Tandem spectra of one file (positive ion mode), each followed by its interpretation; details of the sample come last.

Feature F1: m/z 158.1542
ion 57.0705: 12 (C4H9+), ion 76.9332: 3, ion 90.9767: 10, ion 102.0915: 50 (C5H12NO+ (loss of C4H8)), ion 117.9599: 15, ion 135.9704: 3, ion 158.1543: 100 (precursor)
Identity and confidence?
C9H20NO+; most likely C9H19NO as [M+H]+. No structure assigned. A better scan would help confirm this. It comes off at 541 s.
Chance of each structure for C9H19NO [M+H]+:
N,N-dibutylformamide, CCCCN(C=O)CCCC 0.34
N-tert-butyl-2,2-dimethylpropanamide, CC(C)(C)NC(=O)C(C)(C)C 0.06
something else 0.60

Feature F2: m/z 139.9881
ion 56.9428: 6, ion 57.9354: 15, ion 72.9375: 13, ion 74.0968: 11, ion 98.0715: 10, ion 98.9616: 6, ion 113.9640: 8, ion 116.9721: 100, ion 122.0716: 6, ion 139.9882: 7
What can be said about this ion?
Reads as nickel adduct ion (NiC4H6N2+). It comes off at 541 s.

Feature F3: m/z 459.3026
ion 57.0704: 25 (C4H9+), ion 156.0997: 4, ion 235.0524: 61 (C12H12O3P+), ion 291.1144: 55 (C16H20O3P+), ion 347.1778: 100 (C20H28O3P+), ion 347.2187: 5, ion 348.1825: 6, ion 403.2394: 17 (C24H36O3P+ (loss of C4H8))
What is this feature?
C28H44O3P+; most likely C28H43O3P as [M+H]+. No structure assigned. It comes off at 546 s.
Chance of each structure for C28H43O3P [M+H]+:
bis(2,4-ditert-butylphenyl) hydrogen phosphite, CC(C)(C)c1ccc(OP(O)Oc2ccc(C(C)(C)C)cc2C(C)(C)C)c(C(C)(C)C)c1 0.49
bis(3,5-ditert-butylphenyl) hydrogen phosphite, CC(C)(C)c1cc(OP(O)Oc2cc(C(C)(C)C)cc(C(C)(C)C)c2)cc(C(C)(C)C)c1 0.03
bis(3,4-ditert-butylphenyl) hydrogen phosphite, CC(C)(C)c1ccc(OP(O)Oc2ccc(C(C)(C)C)c(C(C)(C)C)c2)cc1C(C)(C)C 0.03
something else 0.45

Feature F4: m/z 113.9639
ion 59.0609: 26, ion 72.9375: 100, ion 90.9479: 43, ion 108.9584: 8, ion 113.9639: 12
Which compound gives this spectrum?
Reads as iron adduct ion (FeC2H4NO+). It comes off at 548 s.

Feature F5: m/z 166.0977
ion 83.0607: 10 (C4H7N2+ (loss of C4H5NO)), ion 84.0447: 5 (C4H6NO+ (loss of C4H6N2)), ion 107.0607: 6 (C6H7N2+ (loss of C2H5NO)), ion 115.9642: 13, ion 124.0872: 100 (C6H10N3+ (loss of C2H2O)), ion 125.0711: 11 (C6H9N2O+ (loss of C2H3N)), ion 125.0822: 26, ion 142.9671: 7, ion 148.0870: 13 (C8H10N3+ (loss of H2O)), ion 149.0709: 9 (C8H9N2O+ (loss of NH3)), ion 149.0824: 4, ion 166.0975: 51 (precursor)
What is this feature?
C8H12N3O+; most likely C8H11N3O as [M+H]+. No structure assigned. It comes off at 549 s.
Chance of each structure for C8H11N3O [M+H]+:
N-(2,5-dimethylpyrimidin-4-yl)acetamide, CC(=O)Nc1nc(C)ncc1C (in silico) 0.09
CC(=O)Nc1cnc(C)nc1C (in silico) 0.04
CC(=O)Nc1nc(C)cnc1C (in silico) 0.04
something else 0.83

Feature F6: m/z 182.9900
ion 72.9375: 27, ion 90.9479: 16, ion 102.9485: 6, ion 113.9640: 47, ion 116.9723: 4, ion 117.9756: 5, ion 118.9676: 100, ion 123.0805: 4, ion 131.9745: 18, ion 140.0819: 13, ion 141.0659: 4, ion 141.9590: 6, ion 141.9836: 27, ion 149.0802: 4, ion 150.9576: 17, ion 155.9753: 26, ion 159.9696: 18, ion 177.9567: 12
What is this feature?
Likely inorganic or metal-containing ion. It comes off at 549 s.

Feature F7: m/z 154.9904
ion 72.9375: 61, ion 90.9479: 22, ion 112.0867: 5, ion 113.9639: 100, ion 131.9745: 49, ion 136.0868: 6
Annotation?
Likely inorganic or metal-containing ion. It comes off at 549 s.

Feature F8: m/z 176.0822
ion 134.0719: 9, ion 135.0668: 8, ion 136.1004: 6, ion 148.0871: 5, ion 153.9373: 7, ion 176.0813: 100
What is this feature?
Ion formula probably C9H10N3O+. It comes off at 551 s.

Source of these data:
Mass spectrometer: Q Exactive
Run type: blank
Project: SEED - Saliva Dataset
